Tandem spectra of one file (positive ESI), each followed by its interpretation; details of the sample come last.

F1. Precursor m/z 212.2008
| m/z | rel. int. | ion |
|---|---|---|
| 212.2007 | 999 | C13H26NO+ (precursor) |
| 114.1279 | 218 | C7H16N+ |
| 81.0713 | 146 | C6H9+ |
| 88.0761 | 122 | C4H10NO+ |
| 201.9242 | 69 |  |
| 193.9320 | 54 |  |
| 84.9608 | 48 |  |
| 130.1239 | 36 | C7H16NO+ |
| 83.0867 | 32 | C6H11+ |
| 155.0711 | 32 |  |
| 97.0659 | 31 | C6H9O+ |
| 172.9543 | 28 |  |
| 163.0296 | 27 |  |
| 183.9139 | 25 |  |
| 188.9263 | 25 |  |
| 152.0719 | 23 |  |
| 203.9409 | 23 |  |
| 113.9649 | 20 |  |
Interpretation: Ion C13H26NO+, likely [M+H]+ of C13H25NO; structure open. Estimated probability 0.82. RT = 1.0 min

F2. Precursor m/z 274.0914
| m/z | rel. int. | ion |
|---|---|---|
| 274.0903 | 999 | C10H13N5NaO3+ (precursor) |
| 214.0585 | 444 | C9H9N3NaO2+ |
| 188.0793 | 360 |  |
| 257.0648 | 332 | C10H10N4NaO3+ |
| 231.0850 | 235 | C9H12N4NaO2+ |
| 217.1047 | 182 |  |
| 258.0704 | 67 |  |
| 215.0641 | 55 |  |
| 256.9038 | 32 |  |
| 232.9318 | 31 |  |
| 85.0296 | 29 | C4H5O2+ |
| 84.9608 | 28 |  |
| 189.0838 | 24 |  |
| 125.1086 | 23 | C7H13N2+ |
| 218.9970 | 21 |  |
| 232.0896 | 21 |  |
| 110.0722 | 18 |  |
| 226.8966 | 17 |  |
Interpretation: Ion C10H13N5NaO3+, likely [M+Na]+ of C10H13N5O3; structure open. Another ion of the same compound would help confirm this. Estimated probability 0.81. RT = 1.1 min

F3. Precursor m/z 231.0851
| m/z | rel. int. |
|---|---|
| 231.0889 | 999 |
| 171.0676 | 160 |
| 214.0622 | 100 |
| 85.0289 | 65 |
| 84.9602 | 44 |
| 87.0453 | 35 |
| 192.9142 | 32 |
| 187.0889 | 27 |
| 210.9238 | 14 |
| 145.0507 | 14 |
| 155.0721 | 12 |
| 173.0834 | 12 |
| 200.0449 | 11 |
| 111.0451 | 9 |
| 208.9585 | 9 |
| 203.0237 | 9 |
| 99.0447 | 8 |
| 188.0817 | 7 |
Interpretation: Losses from the precursor: C6H10O4 to 85.0289. Small ions: 87.0453 C4H7O2+, 85.0289 C4H5O2+. RT = 1.1 min

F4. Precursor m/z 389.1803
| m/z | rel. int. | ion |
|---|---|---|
| 155.0701 | 999 |  |
| 149.0233 | 679 | C8H5O3+ |
| 389.1799 | 447 | C18H29O9+ (precursor) |
| 173.0807 | 352 |  |
| 217.1068 | 197 | C10H17O5+ |
| 111.0456 | 180 | C6H7O2+ |
| 156.0735 | 118 |  |
| 83.0497 | 92 | C5H7O+ |
| 140.0681 | 80 |  |
| 345.1539 | 70 | C16H25O8+ |
| 127.0772 | 68 | C7H11O2+ |
| 167.0339 | 58 | C8H7O4+ |
| 129.0562 | 50 | C6H9O3+ |
| 261.1374 | 48 |  |
| 174.0866 | 40 |  |
| 101.0610 | 32 |  |
| 218.1134 | 30 |  |
| 199.0994 | 28 |  |
Interpretation: Tentatively 1,4,7,14,17-pentaoxacyclotricosane-8,13,18,23-tetrone, O=C1CCCCC(=O)OCCOC(=O)CCCCC(=O)OCCOCCO1 (C18H28O9, [M+H]+). Estimated probability 0.65. RT = 1.1 min.
Candidates for C18H28O9 [M+H]+, with the chance of each: 1,4,7,14,17-pentaoxacyclotricosane-8,13,18,23-tetrone, O=C1CCCCC(=O)OCCOC(=O)CCCCC(=O)OCCOCCO1: 65%; not listed: 35%

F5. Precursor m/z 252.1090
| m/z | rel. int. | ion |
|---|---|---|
| 192.0765 | 999 | C9H10N3O2+ |
| 235.0824 | 675 | C10H11N4O3+ |
| 175.0501 | 270 | C9H7N2O2+ |
| 103.0769 | 245 | C5H11O2+ |
| 191.0813 | 240 |  |
| 149.0708 | 215 | C8H9N2O+ |
| 89.0602 | 200 | C4H9O2+ |
| 209.1066 | 185 |  |
| 166.0976 | 141 | C8H12N3O+ |
| 208.1111 | 127 |  |
| 252.1129 | 118 |  |
| 193.1001 | 110 |  |
| 103.0393 | 107 | C4H7O3+ |
| 193.0824 | 103 |  |
| 133.0875 | 100 |  |
| 236.1050 | 84 |  |
| 87.0445 | 83 | C4H7O2+ |
| 175.0890 | 72 |  |
Interpretation: Ion C10H14N5O3+, likely [M+H]+ of C10H13N5O3; structure open. Estimated probability 0.87. RT = 1.1 min

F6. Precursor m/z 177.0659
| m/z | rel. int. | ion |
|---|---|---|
| 119.0493 | 999 | C8H7O+ |
| 172.9523 | 574 |  |
| 177.0657 | 446 | C9H9N2O2+ (precursor) |
| 128.9524 | 327 |  |
| 146.9613 | 311 |  |
| 91.0556 | 215 | C7H7+ |
| 149.0708 | 198 | C8H9N2O+ |
| 159.0552 | 154 | C9H7N2O+ |
| 153.9580 | 148 |  |
| 135.9471 | 133 |  |
| 134.0475 | 115 |  |
| 154.9416 | 114 |  |
| 150.0551 | 105 | C8H8NO2+ |
| 88.9690 | 87 |  |
| 125.9626 | 82 |  |
| 155.9768 | 80 |  |
| 131.0605 | 66 | C8H7N2+ |
| 88.0229 | 65 |  |
Interpretation: Ion C9H9N2O2+, likely [M+H]+ of C9H8N2O2; structure open. Estimated probability 0.82. RT = 1.1 min

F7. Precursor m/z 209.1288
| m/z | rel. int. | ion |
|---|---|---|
| 191.1177 | 999 | C11H15N2O+ |
| 103.0757 | 903 | C5H11O2+ |
| 192.0797 | 713 |  |
| 89.0602 | 575 |  |
| 149.1073 | 502 | C9H13N2+ |
| 209.1317 | 475 |  |
| 191.0814 | 474 |  |
| 149.0728 | 430 | C8H9N2O+ |
| 203.9381 | 260 |  |
| 150.0915 | 215 | C9H12NO+ |
| 133.0876 | 172 |  |
| 192.1211 | 154 |  |
| 165.1041 | 136 | C9H13N2O+ |
| 200.9184 | 127 |  |
| 164.0943 | 114 |  |
| 175.0502 | 102 |  |
| 121.0777 | 97 | C7H9N2+ |
| 193.0832 | 84 |  |
Interpretation: Tentative composition C11H17N2O2+. Estimated probability 0.59. RT = 1.1 min

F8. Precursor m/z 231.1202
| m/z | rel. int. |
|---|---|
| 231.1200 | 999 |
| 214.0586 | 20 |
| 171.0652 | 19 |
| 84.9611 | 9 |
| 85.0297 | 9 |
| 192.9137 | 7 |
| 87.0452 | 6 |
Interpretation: Tentative composition C9H20NaO5+. A better scan would help confirm this. RT = 1.2 min

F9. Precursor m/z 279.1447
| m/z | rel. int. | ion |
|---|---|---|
| 88.0762 | 999 | C4H10NO+ |
| 219.0761 | 265 | C11H11N2O3+ |
| 192.0766 | 203 | C9H10N3O2+ |
| 193.1000 | 159 |  |
| 237.0907 | 127 |  |
| 89.0611 | 87 |  |
| 149.0252 | 81 |  |
| 228.9172 | 73 |  |
| 175.0528 | 71 |  |
| 200.9215 | 68 |  |
| 173.0832 | 67 |  |
| 107.0717 | 67 | C4H11O3+ |
| 155.0721 | 65 |  |
| 262.1222 | 51 |  |
| 120.0826 | 50 | C8H10N+ |
| 274.9220 | 48 |  |
| 256.9120 | 46 |  |
| 89.0800 | 28 |  |
Interpretation: Ion C13H19N4O3+, likely [M+H]+ of C13H18N4O3; structure open. Estimated probability 0.88. RT = 1.2 min

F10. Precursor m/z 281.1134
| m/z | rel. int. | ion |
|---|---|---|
| 219.0764 | 999 | C11H11N2O3+ |
| 89.0602 | 487 | C4H9O2+ |
| 237.0874 | 363 | C11H13N2O4+ |
| 193.1000 | 287 |  |
| 107.0706 | 256 | C4H11O3+ |
| 87.0448 | 238 | C4H7O2+ |
| 133.0877 | 195 |  |
| 175.0525 | 155 |  |
| 239.1531 | 142 |  |
| 88.0408 | 138 | C3H6NO2+ |
| 220.0828 | 135 |  |
| 192.0794 | 118 |  |
| 88.0767 | 114 | C4H10NO+ |
| 149.0726 | 69 | C8H9N2O+ |
| 193.0815 | 68 | C6H13N2O5+ |
| 136.0630 | 64 |  |
| 116.1083 | 60 |  |
| 101.0611 | 51 | C5H9O2+ |
Interpretation: Tentative composition C13H17N2O5+. A better scan would help confirm this. Estimated probability 0.72. RT = 1.2 min.
Candidates for C13H18N2O6 [M+H-H2O]+, with the chance of each: Cc1ccc(NC(=O)OCCO)cc1NC(=O)OCCO: 16%; not listed: 84%

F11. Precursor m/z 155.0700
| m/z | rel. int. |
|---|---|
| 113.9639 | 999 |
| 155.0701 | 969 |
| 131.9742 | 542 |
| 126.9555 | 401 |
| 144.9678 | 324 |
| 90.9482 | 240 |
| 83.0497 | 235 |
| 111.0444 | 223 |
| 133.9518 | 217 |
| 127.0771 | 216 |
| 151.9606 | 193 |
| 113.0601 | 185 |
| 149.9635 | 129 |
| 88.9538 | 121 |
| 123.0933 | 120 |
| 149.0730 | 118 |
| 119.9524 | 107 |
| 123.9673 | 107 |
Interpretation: Tentative composition C8H11O3+. A better scan would help confirm this. Much of the strong signal is not assigned to this ion. RT = 1.2 min

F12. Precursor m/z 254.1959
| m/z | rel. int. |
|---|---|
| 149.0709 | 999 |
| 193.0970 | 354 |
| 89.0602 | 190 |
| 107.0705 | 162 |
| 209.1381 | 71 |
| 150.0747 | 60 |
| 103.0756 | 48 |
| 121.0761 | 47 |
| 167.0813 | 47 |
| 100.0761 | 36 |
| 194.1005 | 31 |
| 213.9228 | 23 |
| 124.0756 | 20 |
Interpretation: Tentative composition C11H28NO5+. A better scan would help confirm this. Much of the strong signal is not assigned to this ion. RT = 1.3 min

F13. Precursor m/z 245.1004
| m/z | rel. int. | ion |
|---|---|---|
| 245.1002 | 999 | C10H14N4NaO2+ (precursor) |
| 214.0584 | 113 | C9H9N3NaO2+ |
| 114.0915 | 78 | C6H12NO+ |
| 155.0703 | 35 |  |
| 175.0052 | 28 |  |
| 228.0779 | 26 |  |
| 149.0727 | 22 | C8H9N2O+ |
| 111.0454 | 19 | C6H7O2+ |
| 85.0297 | 19 | C4H5O2+ |
| 158.1194 | 18 |  |
| 203.0250 | 17 |  |
| 156.9967 | 15 |  |
| 218.9985 | 13 |  |
| 215.0636 | 12 |  |
| 173.0833 | 12 |  |
| 115.0958 | 7 |  |
| 188.0811 | 7 |  |
| 83.0504 | 6 | C5H7O+ |
Interpretation: Tentative composition C10H14N4NaO2+. A better scan would help confirm this. Estimated probability 0.80. RT = 1.3 min

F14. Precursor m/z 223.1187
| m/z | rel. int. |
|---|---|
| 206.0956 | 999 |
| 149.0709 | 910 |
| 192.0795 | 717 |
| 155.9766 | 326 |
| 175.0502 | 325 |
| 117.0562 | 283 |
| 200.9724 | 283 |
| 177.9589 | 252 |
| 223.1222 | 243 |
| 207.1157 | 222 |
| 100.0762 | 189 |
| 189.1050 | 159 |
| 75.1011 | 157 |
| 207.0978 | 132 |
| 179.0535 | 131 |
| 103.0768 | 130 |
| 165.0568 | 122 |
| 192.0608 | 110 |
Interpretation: Ion formula C9H19O6+; adduct and structure open. A better scan would help confirm this. Much of the strong signal is not assigned to this ion. RT = 1.3 min

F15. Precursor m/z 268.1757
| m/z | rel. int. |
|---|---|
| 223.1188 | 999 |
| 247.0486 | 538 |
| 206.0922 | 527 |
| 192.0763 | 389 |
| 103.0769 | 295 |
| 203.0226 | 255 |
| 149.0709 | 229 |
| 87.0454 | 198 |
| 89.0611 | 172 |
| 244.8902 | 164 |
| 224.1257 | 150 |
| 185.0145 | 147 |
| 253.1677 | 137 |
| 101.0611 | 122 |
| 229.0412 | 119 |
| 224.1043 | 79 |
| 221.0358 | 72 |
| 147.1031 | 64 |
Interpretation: Tentative composition C11H26NO6+. Much of the strong signal is not assigned to this ion. RT = 1.3 min

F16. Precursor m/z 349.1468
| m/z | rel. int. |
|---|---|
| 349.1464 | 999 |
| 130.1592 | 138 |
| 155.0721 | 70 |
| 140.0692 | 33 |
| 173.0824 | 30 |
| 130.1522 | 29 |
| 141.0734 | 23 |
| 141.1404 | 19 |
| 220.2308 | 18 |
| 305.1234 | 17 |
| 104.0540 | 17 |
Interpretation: Small ions: 141.1404 C8H17N2+, 130.1592 C8H20N+. RT = 1.3 min

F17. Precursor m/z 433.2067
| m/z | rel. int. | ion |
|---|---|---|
| 155.0701 | 999 |  |
| 433.2063 | 315 | C20H33O10+ (precursor) |
| 173.0807 | 215 |  |
| 111.0443 | 156 | C6H7O2+ |
| 217.1068 | 151 | C10H17O5+ |
| 156.0734 | 96 |  |
| 389.1799 | 79 | C18H29O9+ |
| 83.0497 | 67 | C5H7O+ |
| 127.0753 | 46 | C7H11O2+ |
| 129.0546 | 44 | C6H9O3+ |
| 174.0840 | 23 |  |
| 261.1330 | 23 |  |
| 113.0598 | 21 |  |
| 218.1100 | 21 |  |
| 199.0965 | 21 |  |
Interpretation: Tentatively 1,4,7,14,17,20-hexaoxacyclohexacosane-8,13,21,26-tetrone, O=C1CCCCC(=O)OCCOCCOC(=O)CCCCC(=O)OCCOCCO1 (C20H32O10, [M+H]+). Likely class: Carboxylic acids and derivatives. Estimated probability 0.67. RT = 1.3 min.
Candidates for C20H32O10 [M+H]+, with the chance of each: 1,4,7,14,17,20-hexaoxacyclohexacosane-8,13,21,26-tetrone, O=C1CCCCC(=O)OCCOCCOC(=O)CCCCC(=O)OCCOCCO1: 67%; not listed: 33%

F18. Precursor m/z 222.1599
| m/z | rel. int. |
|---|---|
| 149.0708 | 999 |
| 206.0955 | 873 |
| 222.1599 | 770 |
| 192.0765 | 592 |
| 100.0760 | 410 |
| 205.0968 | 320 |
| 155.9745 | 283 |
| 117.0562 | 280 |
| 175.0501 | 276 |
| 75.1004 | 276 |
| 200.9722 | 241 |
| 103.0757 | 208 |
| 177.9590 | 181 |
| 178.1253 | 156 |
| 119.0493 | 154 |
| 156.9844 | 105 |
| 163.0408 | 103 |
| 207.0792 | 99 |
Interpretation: Ion C12H20N3O+, likely [M+H]+ of C12H19N3O; structure open. Much of the strong signal is not assigned to this ion. RT = 1.3 min

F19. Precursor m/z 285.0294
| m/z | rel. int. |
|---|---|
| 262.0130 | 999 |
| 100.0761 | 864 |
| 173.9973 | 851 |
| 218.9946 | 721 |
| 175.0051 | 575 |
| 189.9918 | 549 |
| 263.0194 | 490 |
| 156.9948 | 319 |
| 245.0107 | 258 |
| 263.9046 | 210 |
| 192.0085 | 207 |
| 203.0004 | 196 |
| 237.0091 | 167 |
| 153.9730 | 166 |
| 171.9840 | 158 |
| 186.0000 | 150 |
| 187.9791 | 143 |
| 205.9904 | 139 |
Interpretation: Likely iron adduct ion: FeC10H15NO5+. Estimated probability 0.84. RT = 1.3 min

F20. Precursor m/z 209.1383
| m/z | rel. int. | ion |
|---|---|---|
| 103.0757 | 999 | C5H11O2+ |
| 89.0602 | 630 | C4H9O2+ |
| 133.0859 | 210 |  |
| 191.0814 | 206 |  |
| 203.9382 | 201 |  |
| 149.0728 | 164 |  |
| 192.0865 | 142 |  |
| 200.9218 | 94 |  |
| 209.1402 | 74 | C9H21O5+ (precursor) |
| 104.0791 | 68 |  |
| 150.0761 | 67 |  |
| 185.9279 | 65 |  |
| 147.1035 | 62 |  |
| 192.1042 | 59 |  |
| 190.9343 | 51 |  |
| 111.0457 | 38 |  |
| 173.0832 | 38 |  |
| 90.0645 | 36 |  |
Interpretation: [M+H]+ of C9H20O5; a weak lead is COCCOCCOCCOCCO or something close to it. Likely class: Organooxygen compounds. Estimated probability 0.52. RT = 1.4 min.
Candidates for C9H20O5 [M+H]+, with the chance of each: COCCOCCOCCOCCO: 34%; not listed: 66%

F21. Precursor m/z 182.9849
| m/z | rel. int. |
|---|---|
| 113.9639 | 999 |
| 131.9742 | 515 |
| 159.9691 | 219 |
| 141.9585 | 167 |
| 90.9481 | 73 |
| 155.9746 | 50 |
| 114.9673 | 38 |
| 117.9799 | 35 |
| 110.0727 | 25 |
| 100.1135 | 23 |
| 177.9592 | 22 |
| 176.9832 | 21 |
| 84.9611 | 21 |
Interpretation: Likely inorganic or metal-containing ion. Estimated probability 0.80. RT = 1.4 min

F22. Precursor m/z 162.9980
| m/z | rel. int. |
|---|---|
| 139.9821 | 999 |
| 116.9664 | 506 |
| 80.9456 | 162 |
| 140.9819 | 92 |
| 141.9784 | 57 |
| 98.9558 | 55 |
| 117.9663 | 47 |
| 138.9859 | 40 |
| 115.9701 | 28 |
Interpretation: Likely inorganic or metal-containing ion. Estimated probability 0.80. RT = 1.4 min

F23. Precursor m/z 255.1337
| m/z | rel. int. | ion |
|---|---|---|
| 149.0709 | 999 | C8H9N2O+ |
| 193.0971 | 357 | C10H13N2O2+ |
| 107.0705 | 176 | C4H11O3+ |
| 89.0602 | 172 | C4H9O2+ |
| 150.0745 | 96 |  |
| 121.0761 | 46 | C7H9N2+ |
| 167.0813 | 43 | C8H11N2O2+ |
| 194.1005 | 40 |  |
Interpretation: [M+H]+ of C12H18N2O4; a weak lead is Cc1ccc(NC(=O)OCCOCCO)cc1N or something close to it. Likely class: Benzene and substituted derivatives. Estimated probability 0.51. RT = 1.4 min.
Candidates for C12H18N2O4 [M+H]+, with the chance of each: Cc1ccc(NC(=O)OCCOCCO)cc1N: 39%; Cc1ccc(N)cc1NC(=O)OCCOCCO: 21%; Cc1c(N)cccc1NC(=O)OCCOCCO: 15%; not listed: 25%

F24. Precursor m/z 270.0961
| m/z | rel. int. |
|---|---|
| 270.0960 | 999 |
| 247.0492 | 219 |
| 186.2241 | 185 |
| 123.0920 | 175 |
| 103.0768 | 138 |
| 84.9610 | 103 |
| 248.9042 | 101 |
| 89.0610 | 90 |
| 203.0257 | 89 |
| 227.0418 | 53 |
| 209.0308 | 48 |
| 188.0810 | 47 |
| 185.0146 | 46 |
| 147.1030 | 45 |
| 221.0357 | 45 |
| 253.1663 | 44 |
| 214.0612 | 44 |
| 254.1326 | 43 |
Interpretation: Small ions: 123.0920 C7H11N2+, 103.0768 C5H11O2+, 89.0610 C4H9O2+. Commonly read as 89.0610 (polyethylene glycol unit), though other structures fit. RT = 1.4 min

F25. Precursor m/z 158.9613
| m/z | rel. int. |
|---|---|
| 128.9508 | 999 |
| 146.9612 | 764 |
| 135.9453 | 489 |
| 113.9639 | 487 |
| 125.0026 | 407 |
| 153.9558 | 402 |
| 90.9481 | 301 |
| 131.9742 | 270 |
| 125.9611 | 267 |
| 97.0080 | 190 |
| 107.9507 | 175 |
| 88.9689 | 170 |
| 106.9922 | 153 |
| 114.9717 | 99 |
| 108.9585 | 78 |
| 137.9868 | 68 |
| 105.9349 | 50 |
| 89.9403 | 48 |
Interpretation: Likely inorganic or metal-containing ion. Estimated probability 0.80. RT = 1.4 min

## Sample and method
Organism or sample type: Homo sapiens
Acquired on: Q Exactive
Preparation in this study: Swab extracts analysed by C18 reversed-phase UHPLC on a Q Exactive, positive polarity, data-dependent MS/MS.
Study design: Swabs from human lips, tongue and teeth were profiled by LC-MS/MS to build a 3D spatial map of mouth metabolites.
Method: C18 RP-UHPLC, Q Exactive, positive mode
Material: mouth swab
Dataset: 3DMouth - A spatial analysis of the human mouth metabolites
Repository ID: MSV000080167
